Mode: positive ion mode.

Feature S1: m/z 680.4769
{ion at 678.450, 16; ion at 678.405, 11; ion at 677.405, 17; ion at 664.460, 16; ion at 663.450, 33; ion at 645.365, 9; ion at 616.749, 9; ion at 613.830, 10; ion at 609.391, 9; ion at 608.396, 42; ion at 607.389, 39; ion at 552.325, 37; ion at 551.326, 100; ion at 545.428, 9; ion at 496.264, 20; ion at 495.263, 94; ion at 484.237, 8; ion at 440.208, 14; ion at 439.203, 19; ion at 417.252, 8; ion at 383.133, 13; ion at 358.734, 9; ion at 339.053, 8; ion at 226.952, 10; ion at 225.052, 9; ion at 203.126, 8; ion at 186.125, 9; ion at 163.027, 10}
Best ion formula, uncertain: C42H67NO4P+. Class: Organic phosphoric acids and derivatives. Confidence 0.86. RT 691 s.
Peaks:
- 663.450 C42H64O4P+ (NH3 lost)
- 607.389 C38H56O4P+ (C4H11N lost)
- 552.325 C33H47NO4P+ (C9H20 lost)
- 551.326 C34H48O4P+ (C8H19N lost)
- 495.263 C30H40O4P+ (C12H27N lost)
- 439.203 C26H32O4P+
- 417.252 C25H38O3P+

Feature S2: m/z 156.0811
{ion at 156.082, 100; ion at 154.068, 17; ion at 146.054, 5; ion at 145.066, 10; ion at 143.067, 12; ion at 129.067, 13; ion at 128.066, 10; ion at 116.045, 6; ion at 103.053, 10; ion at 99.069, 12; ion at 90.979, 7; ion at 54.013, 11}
Best ion formula, uncertain: C11H10N+. RT 730 s.

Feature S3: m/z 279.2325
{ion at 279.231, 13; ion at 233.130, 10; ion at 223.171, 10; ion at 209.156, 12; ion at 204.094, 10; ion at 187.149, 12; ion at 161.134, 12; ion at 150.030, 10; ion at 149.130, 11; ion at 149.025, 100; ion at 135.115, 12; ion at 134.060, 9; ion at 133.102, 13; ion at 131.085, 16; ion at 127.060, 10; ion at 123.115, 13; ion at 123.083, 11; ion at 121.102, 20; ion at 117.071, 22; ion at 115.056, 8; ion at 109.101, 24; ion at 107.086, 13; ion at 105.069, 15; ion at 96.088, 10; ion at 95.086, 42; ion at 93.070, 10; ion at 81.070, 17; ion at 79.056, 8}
Ion formula C18H31O2+; adduct and structure open. Confidence 0.91. RT 471 s.
Peaks:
- 279.231 C18H31O2+ (precursor)
- 223.171 C14H23O2+ (C4H8 lost)
- 209.156 C13H21O2+ (C5H10 lost)
- 161.134 C12H17+ (C6H14O2 lost)
- 133.102 C10H13+ (C8H18O2 lost)
- 131.085 C10H11+ (C8H20O2 lost)
- 121.102 C9H13+ (C9H18O2 lost)
- 117.071 C9H9+ (C9H22O2 lost)
- 109.101 C8H13+ (C10H18O2 lost)
- 107.086 C8H11+ (C10H20O2 lost)
- 105.069 C8H9+ (C10H22O2 lost)
- 95.086 C7H11+ (C11H20O2 lost)
- 93.070 C7H9+ (C11H22O2 lost)
- 81.070 C6H9+ (C12H22O2 lost)

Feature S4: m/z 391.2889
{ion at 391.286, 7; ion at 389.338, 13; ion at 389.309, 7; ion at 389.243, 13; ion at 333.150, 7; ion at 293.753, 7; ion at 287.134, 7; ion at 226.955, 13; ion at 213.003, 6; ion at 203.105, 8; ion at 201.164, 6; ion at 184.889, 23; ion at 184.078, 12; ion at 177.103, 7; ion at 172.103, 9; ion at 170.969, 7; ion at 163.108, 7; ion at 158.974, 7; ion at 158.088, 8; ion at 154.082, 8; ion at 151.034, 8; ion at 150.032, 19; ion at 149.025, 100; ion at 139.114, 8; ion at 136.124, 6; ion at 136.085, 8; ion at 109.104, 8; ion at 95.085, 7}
Best ion formula, uncertain: C24H39O4+. A better scan would help confirm this. Much of the strong signal is not assigned to this ion. RT 568 s.

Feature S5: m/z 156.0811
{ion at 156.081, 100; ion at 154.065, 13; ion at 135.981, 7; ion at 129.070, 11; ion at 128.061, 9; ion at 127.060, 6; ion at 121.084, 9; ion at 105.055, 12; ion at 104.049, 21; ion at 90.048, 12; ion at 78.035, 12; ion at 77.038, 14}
Likely formula C11H9N ([M+H]+, ion C11H10N+). Confidence 0.89. RT 666 s.
Peaks:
- 156.081 C11H10N+ (precursor)
- 129.070 C10H9+ (HCN lost)
- 104.049 C7H6N+ (C4H4 lost)
- 78.035 C5H4N+ (C6H6 lost)
- 77.038 C6H5+ (C5H5N lost)
Possible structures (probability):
- 25% 2-Phenylpyridine, c1ccc(-c2ccccn2)cc1 as [M+H]+
- 11% 4-phenylpyridine, c1ccc(-c2ccncc2)cc1 as [M+H]+
- 9% (1-phenylpyrrol-3-yl)methanol, OCc1ccn(-c2ccccc2)c1 as [M+H-H2O]+
- 6% 1-phenylpyridin-1-ium, c1ccc(-[n+]2ccccc2)cc1 as [M]+
- 4% (2-phenyl-1H-pyrrol-3-yl)methanol, OCc1cc[nH]c1-c1ccccc1 as [M+H-H2O]+
- 45% none of these

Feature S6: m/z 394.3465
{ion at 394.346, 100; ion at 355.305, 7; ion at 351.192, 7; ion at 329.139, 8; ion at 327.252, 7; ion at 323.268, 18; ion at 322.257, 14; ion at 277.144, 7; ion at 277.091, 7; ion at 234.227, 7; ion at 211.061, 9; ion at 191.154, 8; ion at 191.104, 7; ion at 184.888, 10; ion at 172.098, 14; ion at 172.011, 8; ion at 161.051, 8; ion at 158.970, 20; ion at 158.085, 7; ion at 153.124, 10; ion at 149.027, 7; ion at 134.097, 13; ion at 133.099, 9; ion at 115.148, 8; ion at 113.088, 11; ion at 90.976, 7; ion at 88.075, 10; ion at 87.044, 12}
Ion formula C28H44N+; adduct and structure open. A better scan would help confirm this. RT 608 s.

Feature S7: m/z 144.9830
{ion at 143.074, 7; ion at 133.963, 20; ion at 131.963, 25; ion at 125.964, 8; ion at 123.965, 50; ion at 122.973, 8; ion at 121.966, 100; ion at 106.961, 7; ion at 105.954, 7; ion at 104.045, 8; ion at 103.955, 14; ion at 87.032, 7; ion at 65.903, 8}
Likely inorganic or metal-containing ion. Confidence 0.80. RT 724 s.

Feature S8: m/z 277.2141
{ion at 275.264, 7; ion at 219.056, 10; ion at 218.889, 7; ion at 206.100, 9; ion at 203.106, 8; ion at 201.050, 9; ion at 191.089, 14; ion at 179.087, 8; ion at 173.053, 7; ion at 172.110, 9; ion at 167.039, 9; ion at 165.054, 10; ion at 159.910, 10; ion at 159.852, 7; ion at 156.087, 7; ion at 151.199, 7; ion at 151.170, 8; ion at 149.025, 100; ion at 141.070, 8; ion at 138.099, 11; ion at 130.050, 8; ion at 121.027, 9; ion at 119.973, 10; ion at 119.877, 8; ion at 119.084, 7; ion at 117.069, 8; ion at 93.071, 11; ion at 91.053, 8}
Best ion formula, uncertain: C18H29O2+. A better scan would help confirm this. Much of the strong signal is not assigned to this ion. RT 486 s.

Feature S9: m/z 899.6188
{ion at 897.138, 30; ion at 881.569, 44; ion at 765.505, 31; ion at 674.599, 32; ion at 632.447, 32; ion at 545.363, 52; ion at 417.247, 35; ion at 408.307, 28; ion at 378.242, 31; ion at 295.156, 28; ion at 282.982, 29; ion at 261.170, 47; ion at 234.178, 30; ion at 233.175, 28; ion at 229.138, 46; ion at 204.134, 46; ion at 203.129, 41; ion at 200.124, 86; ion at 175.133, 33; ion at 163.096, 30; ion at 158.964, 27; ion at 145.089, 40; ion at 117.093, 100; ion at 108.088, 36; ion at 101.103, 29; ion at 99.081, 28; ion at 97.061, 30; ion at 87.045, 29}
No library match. No confident formula. Fragments with one fitting formula: 117.093 C6H13O2+, 87.045 C4H7O2+. RT 639 s.

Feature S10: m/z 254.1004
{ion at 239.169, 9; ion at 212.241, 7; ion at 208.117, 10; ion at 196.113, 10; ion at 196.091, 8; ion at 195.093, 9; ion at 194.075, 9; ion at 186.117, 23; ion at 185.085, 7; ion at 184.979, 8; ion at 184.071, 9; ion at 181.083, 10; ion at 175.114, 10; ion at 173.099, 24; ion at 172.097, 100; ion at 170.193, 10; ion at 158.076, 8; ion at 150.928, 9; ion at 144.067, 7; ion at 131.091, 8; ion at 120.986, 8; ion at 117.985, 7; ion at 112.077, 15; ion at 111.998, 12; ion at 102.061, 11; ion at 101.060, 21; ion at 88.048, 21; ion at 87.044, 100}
Best ion formula, uncertain: C10H17NNaO5+. Confidence 0.59. RT 716 s.
Peaks:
- 181.083 C8H14NaO3+ (C2H3NO2 lost)
- 172.097 C8H14NO3+ (C2H3NaO2 lost)
- 144.067 C6H10NO3+ (C4H7NaO2 lost)
- 112.077 C6H10NO+ (C4H7NaO4 lost)
- 101.060 C5H9O2+ (C5H8NNaO3 lost)
- 87.044 C4H7O2+ (C6H10NNaO3 lost)
Possible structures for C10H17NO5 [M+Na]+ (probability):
- 40% 2-[acetyl(2-acetyloxyethyl)amino]ethyl acetate, CC(=O)OCCN(CCOC(C)=O)C(C)=O
- 60% none of these

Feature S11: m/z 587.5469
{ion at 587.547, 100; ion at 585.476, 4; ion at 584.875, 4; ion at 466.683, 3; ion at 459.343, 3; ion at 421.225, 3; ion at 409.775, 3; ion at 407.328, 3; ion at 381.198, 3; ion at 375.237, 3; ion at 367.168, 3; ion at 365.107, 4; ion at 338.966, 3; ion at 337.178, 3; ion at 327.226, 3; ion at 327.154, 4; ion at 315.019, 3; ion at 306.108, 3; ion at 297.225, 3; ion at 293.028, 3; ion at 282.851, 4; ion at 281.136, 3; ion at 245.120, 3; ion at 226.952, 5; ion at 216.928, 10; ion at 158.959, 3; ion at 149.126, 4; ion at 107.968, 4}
Ion formula C36H72N2NaO2+; adduct and structure open. Another ion of the same compound would help confirm this. RT 623 s.

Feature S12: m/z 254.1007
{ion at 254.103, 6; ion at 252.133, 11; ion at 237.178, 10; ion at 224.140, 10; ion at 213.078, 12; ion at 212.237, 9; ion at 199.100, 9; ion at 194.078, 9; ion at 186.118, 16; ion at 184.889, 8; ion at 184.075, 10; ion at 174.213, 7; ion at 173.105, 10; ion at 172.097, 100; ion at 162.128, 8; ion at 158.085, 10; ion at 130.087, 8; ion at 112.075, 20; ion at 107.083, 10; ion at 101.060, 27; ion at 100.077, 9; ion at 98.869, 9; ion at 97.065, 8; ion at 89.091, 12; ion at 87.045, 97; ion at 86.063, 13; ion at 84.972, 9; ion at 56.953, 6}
Tentatively 2-[acetyl(2-acetyloxyethyl)amino]ethyl acetate, CC(=O)OCCN(CCOC(C)=O)C(C)=O or a related isomer (C10H17NO5, [M+Na]+). Confidence 0.50. RT 620 s.
Peaks:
- 254.103 C10H17NNaO5+ (precursor)
- 213.078 C10H13O5+ (H4NNa lost)
- 194.078 C8H13NNaO3+ (C2H4O2 lost)
- 172.097 C8H14NO3+ (C2H3NaO2 lost)
- 130.087 C6H12NO2+ (C4H5NaO3 lost)
- 101.060 C5H9O2+ (C5H8NNaO3 lost)
- 100.077 C5H10NO+ (C5H7NaO4 lost)
- 97.065 C6H9O+ (C4H8NNaO4 lost)
- 87.045 C4H7O2+ (C6H10NNaO3 lost)
Possible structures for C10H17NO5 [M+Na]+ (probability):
- 35% 2-[acetyl(2-acetyloxyethyl)amino]ethyl acetate, CC(=O)OCCN(CCOC(C)=O)C(C)=O
- 65% none of these

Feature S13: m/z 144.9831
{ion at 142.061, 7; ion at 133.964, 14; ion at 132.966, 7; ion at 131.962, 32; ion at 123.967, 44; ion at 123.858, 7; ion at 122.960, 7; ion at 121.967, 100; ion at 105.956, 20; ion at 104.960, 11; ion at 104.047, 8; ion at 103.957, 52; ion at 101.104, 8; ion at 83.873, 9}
Likely inorganic or metal-containing ion. Confidence 0.80. RT 692 s.

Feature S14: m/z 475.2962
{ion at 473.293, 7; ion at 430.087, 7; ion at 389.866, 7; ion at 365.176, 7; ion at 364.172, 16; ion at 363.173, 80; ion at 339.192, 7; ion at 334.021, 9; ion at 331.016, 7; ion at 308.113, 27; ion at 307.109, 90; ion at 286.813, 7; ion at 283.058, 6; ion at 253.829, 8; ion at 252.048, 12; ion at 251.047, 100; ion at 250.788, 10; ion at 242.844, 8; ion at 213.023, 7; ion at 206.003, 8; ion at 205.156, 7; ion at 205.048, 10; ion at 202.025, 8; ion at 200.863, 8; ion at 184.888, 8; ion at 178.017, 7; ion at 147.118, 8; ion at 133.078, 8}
Likely formula C28H43O4P ([M+H]+, ion C28H44O4P+). Class: Organic phosphoric acids and derivatives. A better scan would help confirm this. Confidence 0.87. RT 504 s.
Peaks:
- 363.173 C20H28O4P+ (C8H16 lost)
- 307.109 C16H20O4P+ (C12H24 lost)
- 147.118 C11H15+
Possible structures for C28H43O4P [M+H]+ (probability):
- 47% bis(2,4-ditert-butylphenyl) hydrogen phosphate, CC(C)(C)c1ccc(OP(=O)(O)Oc2ccc(C(C)(C)C)cc2C(C)(C)C)c(C(C)(C)C)c1
- 53% none of these

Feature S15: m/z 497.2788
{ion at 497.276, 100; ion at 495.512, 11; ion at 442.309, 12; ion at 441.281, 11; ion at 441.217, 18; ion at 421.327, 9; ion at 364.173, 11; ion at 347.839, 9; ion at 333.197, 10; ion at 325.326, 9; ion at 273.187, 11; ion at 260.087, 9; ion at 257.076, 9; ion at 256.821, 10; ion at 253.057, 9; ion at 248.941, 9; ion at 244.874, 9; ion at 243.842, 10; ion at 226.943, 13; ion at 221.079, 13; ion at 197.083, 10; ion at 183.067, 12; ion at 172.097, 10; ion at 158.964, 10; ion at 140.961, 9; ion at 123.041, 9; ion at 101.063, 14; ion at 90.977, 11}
Best ion formula, uncertain: C30H38N2NaO3+. Another ion of the same compound would help confirm this. RT 505 s.

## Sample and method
Source: Homo sapiens
Acquired on: maXis
Method: RPLC positive mode, maXis impact HD
Material: breast milk
Data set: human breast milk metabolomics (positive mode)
